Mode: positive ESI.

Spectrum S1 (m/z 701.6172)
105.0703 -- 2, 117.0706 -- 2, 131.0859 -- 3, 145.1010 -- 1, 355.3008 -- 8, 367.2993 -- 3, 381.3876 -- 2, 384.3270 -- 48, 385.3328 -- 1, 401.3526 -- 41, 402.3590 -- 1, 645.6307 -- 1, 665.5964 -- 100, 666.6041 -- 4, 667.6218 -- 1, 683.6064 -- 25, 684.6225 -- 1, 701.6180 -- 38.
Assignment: Tentatively CCCCCCC(O)CCCCCCCCCCC(=O)NCc1cccc(CNC(=O)CCCCCCCCCCC(O)CCCCCC)c1 or a related isomer (C44H80N2O4, [M+H]+). Eluted at 11.0 min.
Structure candidates for C44H80N2O4 [M+H]+, most likely first: CCCCCCC(O)CCCCCCCCCCC(=O)NCc1cccc(CNC(=O)CCCCCCCCCCC(O)CCCCCC)c1 (0.55) | CCCCCCC(O)CCCCCCCCCCC(=O)NCc1ccc(CNC(=O)CCCCCCCCCCC(O)CCCCCC)cc1 (0.05) | something else (0.40)
Peak assignments: 701.6180 = C44H81N2O4+ precursor | 683.6064 = C44H79N2O3+ | 665.5964 = C44H77N2O2+ | 401.3526 = C26H45N2O+ | 384.3270 = C26H42NO+ | 355.3008 = C25H39O+

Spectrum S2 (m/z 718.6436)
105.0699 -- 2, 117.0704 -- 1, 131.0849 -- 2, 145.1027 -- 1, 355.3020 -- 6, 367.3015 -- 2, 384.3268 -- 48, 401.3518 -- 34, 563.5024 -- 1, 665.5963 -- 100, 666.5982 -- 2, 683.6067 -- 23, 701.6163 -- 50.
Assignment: Likely formula C44H80N2O4 ([M+NH4]+, ion C44H84N3O4+). Eluted at 11.0 min.
Structure candidates for C44H80N2O4 [M+NH4]+, most likely first: CCCCCCC(O)CCCCCCCCCCC(=O)NCc1cccc(CNC(=O)CCCCCCCCCCC(O)CCCCCC)c1 (0.30) | CCCCCCC(O)CCCCCCCCCCC(=O)NCc1ccc(CNC(=O)CCCCCCCCCCC(O)CCCCCC)cc1 (0.08) | something else (0.62)
Peak assignments: 701.6163 = C44H81N2O4+ | 683.6067 = C44H79N2O3+ | 665.5963 = C44H77N2O2+ | 401.3518 = C26H45N2O+ | 384.3268 = C26H42NO+ | 355.3020 = C25H39O+

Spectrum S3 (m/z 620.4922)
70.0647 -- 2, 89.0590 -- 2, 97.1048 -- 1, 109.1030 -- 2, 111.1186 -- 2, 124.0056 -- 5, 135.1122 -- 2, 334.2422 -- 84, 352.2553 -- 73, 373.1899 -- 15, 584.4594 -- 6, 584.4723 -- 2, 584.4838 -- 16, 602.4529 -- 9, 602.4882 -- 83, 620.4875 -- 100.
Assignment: Likely formula C34H69NO6S ([M+H]+, ion C34H70NO6S+). Class: Fatty Acyls. A better scan would help confirm this. Eluted at 11.0 min.
Structure candidates for C34H69NO6S [M+H]+, most likely first: Sulfobacin A, CC(C)CCCCCCCCCCCC(O)CC(=O)NC(CS(=O)(=O)O)C(O)CCCCCCCCCCCC(C)C (0.30) | CCCCCCCCCCCCCCCC(O)C(=O)NC(CS(=O)(=O)O)C(O)CCCCCCCCCCCCCC (0.15) | CC(C)CCCCCCCCCCCCC(O)C(=O)NC(CS(=O)(=O)O)C(O)CCCCCCCCCCCC(C)C (in silico) (0.04) | something else (0.51)
Peak assignments: 620.4875 = C34H70NO6S+ precursor | 602.4882 = C34H68NO5S+ | 584.4838 = C34H66NO6+ | 352.2553 = C17H38NO4S+ | 334.2422 = C17H36NO3S+ | 124.0056 = C2H6NO3S+

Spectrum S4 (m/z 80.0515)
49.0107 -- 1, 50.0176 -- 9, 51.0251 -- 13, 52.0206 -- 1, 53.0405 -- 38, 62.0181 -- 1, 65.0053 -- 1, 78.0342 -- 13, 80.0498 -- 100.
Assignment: Composition C5H6N+; not identified further. Eluted at 11.0 min.

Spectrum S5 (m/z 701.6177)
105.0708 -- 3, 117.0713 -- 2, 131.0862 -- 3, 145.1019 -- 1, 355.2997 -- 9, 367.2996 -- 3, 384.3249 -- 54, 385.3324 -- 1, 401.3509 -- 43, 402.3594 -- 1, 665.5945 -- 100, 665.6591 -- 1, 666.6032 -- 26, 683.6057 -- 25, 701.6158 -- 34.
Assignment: Tentatively CCCCCCC(O)CCCCCCCCCCC(=O)NCc1cccc(CNC(=O)CCCCCCCCCCC(O)CCCCCC)c1 or a related isomer (C44H80N2O4, [M+H]+). Class: Fatty Acyls. Eluted at 11.0 min.
Structure candidates for C44H80N2O4 [M+H]+, most likely first: CCCCCCC(O)CCCCCCCCCCC(=O)NCc1cccc(CNC(=O)CCCCCCCCCCC(O)CCCCCC)c1 (0.55) | CCCCCCC(O)CCCCCCCCCCC(=O)NCc1ccc(CNC(=O)CCCCCCCCCCC(O)CCCCCC)cc1 (0.05) | something else (0.40)
Peak assignments: 701.6158 = C44H81N2O4+ precursor | 683.6057 = C44H79N2O3+ | 665.5945 = C44H77N2O2+ | 401.3509 = C26H45N2O+ | 384.3249 = C26H42NO+ | 355.2997 = C25H39O+

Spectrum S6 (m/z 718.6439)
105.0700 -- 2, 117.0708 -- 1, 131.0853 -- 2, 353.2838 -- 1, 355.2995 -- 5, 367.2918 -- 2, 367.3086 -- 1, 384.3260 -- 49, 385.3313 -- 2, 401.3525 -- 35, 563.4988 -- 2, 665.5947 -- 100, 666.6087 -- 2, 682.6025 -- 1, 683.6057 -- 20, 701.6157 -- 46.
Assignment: Likely formula C44H80N2O4 ([M+NH4]+, ion C44H84N3O4+). Eluted at 11.0 min.
Structure candidates for C44H80N2O4 [M+NH4]+, most likely first: CCCCCCC(O)CCCCCCCCCCC(=O)NCc1cccc(CNC(=O)CCCCCCCCCCC(O)CCCCCC)c1 (0.30) | CCCCCCC(O)CCCCCCCCCCC(=O)NCc1ccc(CNC(=O)CCCCCCCCCCC(O)CCCCCC)cc1 (0.08) | something else (0.62)
Peak assignments: 701.6157 = C44H81N2O4+ | 683.6057 = C44H79N2O3+ | 665.5947 = C44H77N2O2+ | 401.3525 = C26H45N2O+

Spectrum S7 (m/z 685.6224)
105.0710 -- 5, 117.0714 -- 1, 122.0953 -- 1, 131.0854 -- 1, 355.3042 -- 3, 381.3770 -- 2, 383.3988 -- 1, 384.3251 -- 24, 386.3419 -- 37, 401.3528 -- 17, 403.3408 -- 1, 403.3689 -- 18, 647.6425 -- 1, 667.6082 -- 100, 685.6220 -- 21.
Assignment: Likely formula C44H80N2O3 ([M+H]+, ion C44H81N2O3+). Eluted at 11.0 min.
Structure candidates for C44H80N2O3 [M+H]+, most likely first: CCCCCCCCCCCCCCCCCC(=O)NCc1cccc(CNC(=O)CCCCCCCCCCC(O)CCCCCC)c1 (0.12) | CCCCCCCCCCCCCCCCCC(=O)NCc1cccc(CNC(=O)CCCCCCCCCCCCCCCCCO)c1 (in silico) (0.03) | something else (0.85)
Peak assignments: 685.6220 = C44H81N2O3+ precursor | 667.6082 = C44H79N2O2+ | 403.3689 = C26H47N2O+ | 401.3528 = C26H45N2O+ | 386.3419 = C26H44NO+ | 384.3251 = C26H42NO+ | 105.0710 = C8H9+

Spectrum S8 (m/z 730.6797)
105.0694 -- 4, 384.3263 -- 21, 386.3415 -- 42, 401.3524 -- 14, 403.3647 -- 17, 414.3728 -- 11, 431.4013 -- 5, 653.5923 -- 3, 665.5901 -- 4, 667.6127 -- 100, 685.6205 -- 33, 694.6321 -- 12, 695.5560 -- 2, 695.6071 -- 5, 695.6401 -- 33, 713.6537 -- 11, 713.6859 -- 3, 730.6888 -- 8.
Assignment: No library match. Ranked ion formulas (unconfirmed): C46H88N3O3+, score 0.17. Mass differences fit NH3 to 713.6537, H2O + NH3 to 695.6401, C2H7N to 685.6205. Eluted at 11.0 min.

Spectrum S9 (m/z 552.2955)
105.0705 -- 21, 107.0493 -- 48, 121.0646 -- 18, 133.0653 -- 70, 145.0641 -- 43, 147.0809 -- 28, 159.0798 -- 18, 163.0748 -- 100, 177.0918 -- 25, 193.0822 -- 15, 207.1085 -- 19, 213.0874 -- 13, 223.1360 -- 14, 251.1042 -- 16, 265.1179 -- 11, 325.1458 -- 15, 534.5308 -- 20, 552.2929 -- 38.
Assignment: Ion formula probably C32H42NO7+. A better scan would help confirm this. Eluted at 11.0 min.
Peak assignments: 552.2929 = C32H42NO7+ precursor | 325.1458 = C20H21O4+ | 251.1042 = C17H15O2+ | 177.0918 = C11H13O2+ | 163.0748 = C10H11O2+ | 159.0798 = C11H11O+ | 147.0809 = C10H11O+ | 145.0641 = C10H9O+ | 133.0653 = C9H9O+ | 121.0646 = C8H9O+ | 107.0493 = C7H7O+ | 105.0705 = C8H9+

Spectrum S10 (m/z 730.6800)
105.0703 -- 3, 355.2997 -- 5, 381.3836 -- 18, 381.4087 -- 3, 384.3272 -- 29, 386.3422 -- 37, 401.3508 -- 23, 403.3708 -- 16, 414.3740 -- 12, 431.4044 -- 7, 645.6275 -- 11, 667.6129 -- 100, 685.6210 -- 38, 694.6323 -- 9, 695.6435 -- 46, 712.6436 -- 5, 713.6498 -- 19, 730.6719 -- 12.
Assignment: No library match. Ranked ion formulas (unconfirmed): C46H88N3O3+, score 0.19. Mass differences fit NH3 to 713.6498, H2O + NH3 to 695.6435, C2H7N to 685.6210. Eluted at 11.0 min.

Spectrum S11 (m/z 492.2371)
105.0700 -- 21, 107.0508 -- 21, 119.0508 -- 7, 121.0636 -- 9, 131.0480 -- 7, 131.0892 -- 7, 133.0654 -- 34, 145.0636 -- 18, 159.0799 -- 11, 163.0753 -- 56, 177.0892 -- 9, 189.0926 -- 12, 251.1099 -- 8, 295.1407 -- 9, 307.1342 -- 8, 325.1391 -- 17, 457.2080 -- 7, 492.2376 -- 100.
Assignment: Likely formula C29H30O6 ([M+NH4]+, ion C29H34NO6+). Eluted at 11.0 min.
Structure candidates for C29H30O6 [M+NH4]+, most likely first: c1ccc(OCC2CO2)c(Cc2cccc(Cc3ccccc3OCC3CO3)c2OCC2CO2)c1 (0.09) | CC(c1ccc(OCC2CO2)cc1)(c1ccc(OCC2CO2)cc1)c1ccc(OCC2CO2)cc1 (0.06) | c1cc(OCC2CO2)ccc1Cc1ccc(Cc2ccc(OCC3CO3)cc2)c(OCC2CO2)c1 (0.04) | something else (0.81)
Peak assignments: 492.2376 = C29H34NO6+ precursor | 307.1342 = C20H19O3+ | 189.0926 = C12H13O2+ | 163.0753 = C10H11O2+ | 159.0799 = C11H11O+ | 145.0636 = C10H9O+ | 133.0654 = C9H9O+ | 131.0480 = C9H7O+ | 121.0636 = C8H9O+ | 119.0508 = C8H7O+ | 107.0508 = C7H7O+ | 105.0700 = C8H9+

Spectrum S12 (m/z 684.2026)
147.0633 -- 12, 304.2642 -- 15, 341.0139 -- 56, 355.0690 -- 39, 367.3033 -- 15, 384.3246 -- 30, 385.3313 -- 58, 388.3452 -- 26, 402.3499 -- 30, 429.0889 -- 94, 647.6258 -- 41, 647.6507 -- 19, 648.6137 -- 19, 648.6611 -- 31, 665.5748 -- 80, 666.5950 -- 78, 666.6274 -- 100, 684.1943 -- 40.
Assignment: Likely siloxane background ion. A better scan would help confirm this. Eluted at 11.1 min.

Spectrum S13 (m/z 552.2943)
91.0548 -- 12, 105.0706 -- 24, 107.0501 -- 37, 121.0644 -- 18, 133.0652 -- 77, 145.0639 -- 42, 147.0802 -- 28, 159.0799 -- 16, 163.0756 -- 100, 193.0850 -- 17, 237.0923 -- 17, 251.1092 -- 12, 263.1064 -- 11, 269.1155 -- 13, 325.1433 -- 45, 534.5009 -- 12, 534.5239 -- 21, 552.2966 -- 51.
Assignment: Ion formula probably C32H42NO7+. Eluted at 11.1 min.
Peak assignments: 552.2966 = C32H42NO7+ precursor | 325.1433 = C20H21O4+ | 269.1155 = C17H17O3+ | 263.1064 = C18H15O2+ | 251.1092 = C17H15O2+ | 237.0923 = C16H13O2+ | 193.0850 = C11H13O3+ | 163.0756 = C10H11O2+ | 159.0799 = C11H11O+ | 147.0802 = C10H11O+ | 145.0639 = C10H9O+ | 133.0652 = C9H9O+ | 121.0644 = C8H9O+ | 107.0501 = C7H7O+ | 105.0706 = C8H9+ | 91.0548 = C7H7+

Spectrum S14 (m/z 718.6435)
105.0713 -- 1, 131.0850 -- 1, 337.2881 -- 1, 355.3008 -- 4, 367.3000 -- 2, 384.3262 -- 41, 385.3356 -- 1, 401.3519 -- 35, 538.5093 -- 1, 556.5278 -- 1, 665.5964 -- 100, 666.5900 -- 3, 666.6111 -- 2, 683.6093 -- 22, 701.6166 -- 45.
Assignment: Likely formula C44H80N2O4 ([M+NH4]+, ion C44H84N3O4+). Eluted at 11.1 min.
Structure candidates for C44H80N2O4 [M+NH4]+, most likely first: CCCCCCC(O)CCCCCCCCCCC(=O)NCc1cccc(CNC(=O)CCCCCCCCCCC(O)CCCCCC)c1 (0.30) | CCCCCCC(O)CCCCCCCCCCC(=O)NCc1ccc(CNC(=O)CCCCCCCCCCC(O)CCCCCC)cc1 (0.08) | something else (0.62)
Peak assignments: 701.6166 = C44H81N2O4+ | 683.6093 = C44H79N2O3+ | 665.5964 = C44H77N2O2+ | 401.3519 = C26H45N2O+ | 355.3008 = C25H39O+

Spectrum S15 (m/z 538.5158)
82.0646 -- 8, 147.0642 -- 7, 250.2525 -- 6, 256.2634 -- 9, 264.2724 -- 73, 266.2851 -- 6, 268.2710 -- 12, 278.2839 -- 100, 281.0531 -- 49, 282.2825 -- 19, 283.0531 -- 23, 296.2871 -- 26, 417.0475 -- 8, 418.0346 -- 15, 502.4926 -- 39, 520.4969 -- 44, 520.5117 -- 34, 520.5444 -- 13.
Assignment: Composition C34H68NO3+; not identified further. A better scan would help confirm this. Much of the strong signal is not assigned to this ion. Eluted at 11.1 min.

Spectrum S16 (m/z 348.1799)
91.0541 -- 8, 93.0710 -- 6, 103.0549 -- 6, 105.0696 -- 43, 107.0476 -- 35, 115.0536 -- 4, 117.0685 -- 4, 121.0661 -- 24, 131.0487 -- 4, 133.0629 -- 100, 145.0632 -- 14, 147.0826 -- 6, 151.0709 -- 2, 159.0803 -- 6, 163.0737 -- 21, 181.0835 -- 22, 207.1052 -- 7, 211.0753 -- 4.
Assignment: Ion formula probably C19H26NO5+. This ion alone may not settle the call. Much of the strong signal is not assigned to this ion. Eluted at 11.1 min.

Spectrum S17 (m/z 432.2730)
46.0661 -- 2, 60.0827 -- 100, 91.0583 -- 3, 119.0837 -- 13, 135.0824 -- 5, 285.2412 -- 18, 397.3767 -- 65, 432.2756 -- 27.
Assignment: Ion formula probably C25H38NO5+. This ion alone may not settle the call. Much of the strong signal is not assigned to this ion. Eluted at 11.1 min.

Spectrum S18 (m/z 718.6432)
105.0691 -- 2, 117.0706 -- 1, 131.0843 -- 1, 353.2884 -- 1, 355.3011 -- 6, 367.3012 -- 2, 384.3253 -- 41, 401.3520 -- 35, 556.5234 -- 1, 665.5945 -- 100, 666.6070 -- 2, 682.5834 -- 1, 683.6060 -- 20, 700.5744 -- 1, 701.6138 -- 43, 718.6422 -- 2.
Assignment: Likely formula C44H80N2O4 ([M+NH4]+, ion C44H84N3O4+). Eluted at 11.1 min.
Structure candidates for C44H80N2O4 [M+NH4]+, most likely first: CCCCCCC(O)CCCCCCCCCCC(=O)NCc1cccc(CNC(=O)CCCCCCCCCCC(O)CCCCCC)c1 (0.30) | CCCCCCC(O)CCCCCCCCCCC(=O)NCc1ccc(CNC(=O)CCCCCCCCCCC(O)CCCCCC)cc1 (0.08) | something else (0.62)
Peak assignments: 718.6422 = C44H84N3O4+ precursor | 701.6138 = C44H81N2O4+ | 683.6060 = C44H79N2O3+ | 665.5945 = C44H77N2O2+ | 401.3520 = C26H45N2O+ | 355.3011 = C25H39O+

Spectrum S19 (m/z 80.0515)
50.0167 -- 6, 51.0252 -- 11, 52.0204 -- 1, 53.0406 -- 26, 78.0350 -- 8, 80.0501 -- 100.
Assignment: Composition C5H6N+; not identified further. Eluted at 11.1 min.

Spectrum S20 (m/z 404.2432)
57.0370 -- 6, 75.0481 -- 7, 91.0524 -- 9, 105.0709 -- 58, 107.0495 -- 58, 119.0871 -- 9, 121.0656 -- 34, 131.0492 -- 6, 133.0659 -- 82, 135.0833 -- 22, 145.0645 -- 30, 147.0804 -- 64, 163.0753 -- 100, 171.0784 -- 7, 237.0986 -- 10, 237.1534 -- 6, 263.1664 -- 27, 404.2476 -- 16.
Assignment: Likely formula C23H33NO5 ([M+H]+, ion C23H34NO5+). Eluted at 11.1 min.
Peak assignments: 404.2476 = C23H34NO5+ precursor | 263.1664 = C16H23O3+ | 163.0753 = C10H11O2+ | 147.0804 = C10H11O+ | 145.0645 = C10H9O+ | 133.0659 = C9H9O+ | 131.0492 = C9H7O+ | 121.0656 = C8H9O+ | 119.0871 = C9H11+ | 107.0495 = C7H7O+ | 105.0709 = C8H9+

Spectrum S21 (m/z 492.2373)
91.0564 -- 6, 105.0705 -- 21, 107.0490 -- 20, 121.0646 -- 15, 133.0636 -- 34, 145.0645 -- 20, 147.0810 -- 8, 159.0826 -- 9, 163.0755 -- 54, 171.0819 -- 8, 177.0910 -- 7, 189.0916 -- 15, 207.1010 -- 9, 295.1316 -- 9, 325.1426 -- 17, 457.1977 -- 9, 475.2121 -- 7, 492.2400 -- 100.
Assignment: Likely formula C29H30O6 ([M+NH4]+, ion C29H34NO6+). Eluted at 11.1 min.
Structure candidates for C29H30O6 [M+NH4]+, most likely first: c1ccc(OCC2CO2)c(Cc2cccc(Cc3ccccc3OCC3CO3)c2OCC2CO2)c1 (0.09) | CC(c1ccc(OCC2CO2)cc1)(c1ccc(OCC2CO2)cc1)c1ccc(OCC2CO2)cc1 (0.06) | c1cc(OCC2CO2)ccc1Cc1ccc(Cc2ccc(OCC3CO3)cc2)c(OCC2CO2)c1 (0.04) | something else (0.81)
Peak assignments: 492.2400 = C29H34NO6+ precursor | 475.2121 = C29H31O6+ | 457.1977 = C29H29O5+ | 325.1426 = C20H21O4+ | 295.1316 = C19H19O3+ | 207.1010 = C12H15O3+ | 189.0916 = C12H13O2+ | 177.0910 = C11H13O2+ | 171.0819 = C12H11O+ | 163.0755 = C10H11O2+ | 147.0810 = C10H11O+ | 145.0645 = C10H9O+ | 133.0636 = C9H9O+ | 121.0646 = C8H9O+ | 107.0490 = C7H7O+ | 105.0705 = C8H9+

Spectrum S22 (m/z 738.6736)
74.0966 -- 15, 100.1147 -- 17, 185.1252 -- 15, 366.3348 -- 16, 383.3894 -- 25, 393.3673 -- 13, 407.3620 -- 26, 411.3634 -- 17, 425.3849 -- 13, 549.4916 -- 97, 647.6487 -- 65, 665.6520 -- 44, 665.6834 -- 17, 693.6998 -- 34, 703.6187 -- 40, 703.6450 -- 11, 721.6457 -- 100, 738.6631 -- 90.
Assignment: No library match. No confident formula. Mass differences fit NH3 to 721.6457. Small ions: 74.0966 C4H12N+. Eluted at 11.2 min.

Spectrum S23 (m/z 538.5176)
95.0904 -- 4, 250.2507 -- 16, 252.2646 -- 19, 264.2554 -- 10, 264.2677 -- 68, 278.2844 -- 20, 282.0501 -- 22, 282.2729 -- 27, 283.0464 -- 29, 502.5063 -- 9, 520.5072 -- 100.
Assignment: Tentatively the lipid Cer 34:1;O2 (C34H67NO3, [M+H]+). A better scan would help confirm this. Eluted at 11.2 min.
Peak assignments: 520.5072 = C34H66NO2+ | 278.2844 = C19H36N+ | 264.2677 = C18H34N+ | 250.2507 = C17H32N+

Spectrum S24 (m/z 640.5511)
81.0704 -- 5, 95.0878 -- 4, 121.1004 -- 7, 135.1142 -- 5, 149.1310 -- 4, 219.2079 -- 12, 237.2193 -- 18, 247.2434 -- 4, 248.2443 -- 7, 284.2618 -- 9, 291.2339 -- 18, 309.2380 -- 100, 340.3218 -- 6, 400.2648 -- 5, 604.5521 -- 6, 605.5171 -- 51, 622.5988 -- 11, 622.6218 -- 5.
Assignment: Ion formula probably C38H74NO6+. A better scan would help confirm this. Eluted at 11.2 min.

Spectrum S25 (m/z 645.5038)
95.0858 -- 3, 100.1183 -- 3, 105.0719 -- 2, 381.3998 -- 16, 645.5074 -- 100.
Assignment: Ion formula probably C38H70NaO6+. This ion alone may not settle the call. Eluted at 11.2 min.

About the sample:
Source given for the study: unidentified soil organisms
MS platform: TripleTOF 5600
Material: soil
Method: positive mode, TripleTOF 5600
Title: Nitrogen deposition soil samples
Keywords: untargeted soil metabolomics
MassIVE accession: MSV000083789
